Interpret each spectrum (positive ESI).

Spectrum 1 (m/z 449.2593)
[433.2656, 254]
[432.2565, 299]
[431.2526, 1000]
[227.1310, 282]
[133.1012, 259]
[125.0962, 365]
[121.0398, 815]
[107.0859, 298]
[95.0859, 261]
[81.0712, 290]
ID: By mass alone: 133.1012 C10H13+, 125.0962 C8H13O+, 107.0859 C8H11+, 95.0859 C7H11+. Observed at 275 s.

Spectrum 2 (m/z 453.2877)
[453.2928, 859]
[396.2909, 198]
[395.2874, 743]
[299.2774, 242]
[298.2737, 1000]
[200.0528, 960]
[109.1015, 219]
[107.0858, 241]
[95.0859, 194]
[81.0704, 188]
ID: By mass alone: 109.1015 C8H13+, 107.0858 C8H11+, 95.0859 C7H11+, 81.0704 C6H9+. Observed at 284 s.

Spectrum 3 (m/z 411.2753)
[411.2743, 1000] "C23H39O6+ (precursor)"
[223.1359, 459]
[125.0963, 475] "C8H13O+"
[121.1012, 483] "C9H13+"
[109.1014, 675] "C8H13+"
[107.0858, 603] "C8H11+"
[99.0445, 666] "C5H7O2+"
[95.0861, 692] "C7H11+"
[93.0704, 484] "C7H9+"
[81.0704, 606] "C6H9+"
ID: C23H39O6+; most likely C23H38O6 as [M+H]+. No structure assigned. Observed at 275 s.

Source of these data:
Source: Homo sapiens
MS platform: Q Exactive
Preparation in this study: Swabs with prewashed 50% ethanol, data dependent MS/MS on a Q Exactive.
Material: skin or object surface swab
Extract: 50% ethanol swab
Data set: MS Group 4 Person 4.1 through 4.4
Accession: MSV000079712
